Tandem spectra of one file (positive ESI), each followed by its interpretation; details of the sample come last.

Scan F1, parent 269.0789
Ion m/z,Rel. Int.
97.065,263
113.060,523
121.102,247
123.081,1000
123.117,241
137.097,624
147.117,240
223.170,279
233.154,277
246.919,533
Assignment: Ion formula probably C14H14NaO4+. Elutes at 15.7 min.

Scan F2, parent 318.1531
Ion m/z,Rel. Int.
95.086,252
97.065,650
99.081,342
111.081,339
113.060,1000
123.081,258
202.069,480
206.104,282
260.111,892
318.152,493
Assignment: Small ions: 123.081 C8H11O+, 113.060 C6H9O2+, 111.081 C7H11O+, 99.081 C6H11O+, 97.065 C6H9O+, 95.086 C7H11+. Candidate ion formulas, none certain: C18H24NO2S+ 0.37. Elutes at 15.8 min.

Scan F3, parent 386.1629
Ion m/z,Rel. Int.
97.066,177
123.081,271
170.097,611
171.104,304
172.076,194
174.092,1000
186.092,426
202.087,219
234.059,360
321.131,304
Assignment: Small ions: 123.081 C8H11O+, 97.066 C6H9O+. Elutes at 15.8 min.

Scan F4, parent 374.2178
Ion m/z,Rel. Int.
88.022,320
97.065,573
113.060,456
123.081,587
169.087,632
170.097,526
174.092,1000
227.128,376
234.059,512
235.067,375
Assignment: Ion formula probably C18H32NO7+. Elutes at 15.8 min.
Peak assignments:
97.065 C6H9O+
113.060 C6H9O2+
123.081 C8H11O+
169.087 C9H13O3+
227.128 C12H19O4+ (C6H13NO3 lost)

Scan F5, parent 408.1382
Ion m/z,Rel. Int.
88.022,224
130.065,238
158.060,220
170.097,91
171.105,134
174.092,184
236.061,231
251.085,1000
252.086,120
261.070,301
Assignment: C22H22N3O3S+; most likely C22H21N3O3S as [M+H]+. No structure assigned. Elutes at 15.8 min.
Peak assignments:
88.022 C3H6NS+
130.065 C9H8N+
158.060 C10H8NO+
251.085 C12H15N2O2S+ (C10H7NO lost)
261.070 C13H13N2O2S+ (C9H9NO lost)

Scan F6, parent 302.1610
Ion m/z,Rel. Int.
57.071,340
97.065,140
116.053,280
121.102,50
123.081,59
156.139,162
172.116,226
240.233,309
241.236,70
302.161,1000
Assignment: Small ions: 123.081 C8H11O+, 121.102 C9H13+, 97.065 C6H9O+, 57.071 C4H9+. Elutes at 15.8 min.

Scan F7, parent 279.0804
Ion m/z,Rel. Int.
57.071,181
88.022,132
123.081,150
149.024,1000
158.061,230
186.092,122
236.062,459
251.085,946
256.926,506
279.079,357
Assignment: Precursor loses CO to 251.085. Small ions: 123.081 C8H11O+, 57.071 C4H9+. Elutes at 15.8 min.

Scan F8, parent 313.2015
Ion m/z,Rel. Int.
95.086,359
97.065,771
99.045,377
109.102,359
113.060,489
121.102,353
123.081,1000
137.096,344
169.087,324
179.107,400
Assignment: C17H29O5+; most likely C17H28O5 as [M+H]+. No structure assigned. Elutes at 15.8 min.
Peak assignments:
95.086 C7H11+
97.065 C6H9O+
99.045 C5H7O2+
109.102 C8H13+
113.060 C6H9O2+
121.102 C9H13+ (C8H16O5 lost)
123.081 C8H11O+ (C9H18O4 lost)
137.096 C9H13O+ (C8H16O4 lost)
169.087 C9H13O3+ (C8H16O2 lost)
179.107 C11H15O2+ (C6H14O3 lost)

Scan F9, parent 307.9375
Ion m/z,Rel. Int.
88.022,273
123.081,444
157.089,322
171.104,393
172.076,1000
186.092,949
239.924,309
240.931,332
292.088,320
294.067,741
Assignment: Unassigned. Elutes at 15.8 min.

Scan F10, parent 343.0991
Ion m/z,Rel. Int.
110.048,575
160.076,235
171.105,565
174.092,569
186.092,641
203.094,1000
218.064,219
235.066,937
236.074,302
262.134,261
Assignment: Unassigned. Elutes at 15.8 min.

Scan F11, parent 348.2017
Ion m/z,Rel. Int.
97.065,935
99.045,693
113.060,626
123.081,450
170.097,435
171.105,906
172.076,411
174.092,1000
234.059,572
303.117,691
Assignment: Candidate ion formulas, none certain: C16H30NO7+ 0.66. If C16H30NO7+: fragments: 172.076 C11H10NO+, 123.081 C8H11O+, 113.060 C6H9O2+, 99.045 C5H7O2+, 97.065 C6H9O+. Elutes at 15.8 min.

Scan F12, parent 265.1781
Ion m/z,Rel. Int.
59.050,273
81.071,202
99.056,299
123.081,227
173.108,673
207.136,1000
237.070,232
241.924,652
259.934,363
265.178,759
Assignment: Small ions: 81.071 C6H9+, 59.050 C3H7O+. Elutes at 15.8 min.

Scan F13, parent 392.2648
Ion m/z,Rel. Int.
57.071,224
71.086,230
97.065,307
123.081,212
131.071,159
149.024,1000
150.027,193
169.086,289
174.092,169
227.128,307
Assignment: Small ions: 123.081 C8H11O+, 97.065 C6H9O+, 71.086 C5H11+, 57.071 C4H9+. Elutes at 15.8 min.

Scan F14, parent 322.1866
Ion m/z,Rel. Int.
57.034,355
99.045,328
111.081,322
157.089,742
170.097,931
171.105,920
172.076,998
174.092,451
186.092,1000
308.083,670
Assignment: Ion formula probably C14H28NO7+. Elutes at 15.8 min.
Peak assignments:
57.034 C3H5O+
99.045 C5H7O2+
111.081 C7H11O+
157.089 C11H11N+•
172.076 C11H10NO+ (C3H18O6 lost)

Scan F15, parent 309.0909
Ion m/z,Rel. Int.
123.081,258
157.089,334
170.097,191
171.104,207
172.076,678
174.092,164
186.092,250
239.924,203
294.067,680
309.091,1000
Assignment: Tentatively CN(C)c1cccc2c(S(=O)(=O)NCC(=O)O)cccc12 (C14H16N2O4S, [M+H]+). Elutes at 15.8 min.
Possible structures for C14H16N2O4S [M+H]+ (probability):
CN(C)c1cccc2c(S(=O)(=O)NCC(=O)O)cccc12 (55%)
other (45%)
Peak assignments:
123.081 C8H11O+ (C6H6N2O3S lost)
157.089 C11H11N+•
172.076 C11H10NO+ (C3H7NO3S lost)
186.092 C12H12NO+ (C2H5NO3S lost)
294.067 C13H14N2O4S+•
309.091 C14H17N2O4S+ precursor

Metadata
Source given for the study: environmental samples
This injection: method: amino acid targeted analysis; material: fracking fluid
Title: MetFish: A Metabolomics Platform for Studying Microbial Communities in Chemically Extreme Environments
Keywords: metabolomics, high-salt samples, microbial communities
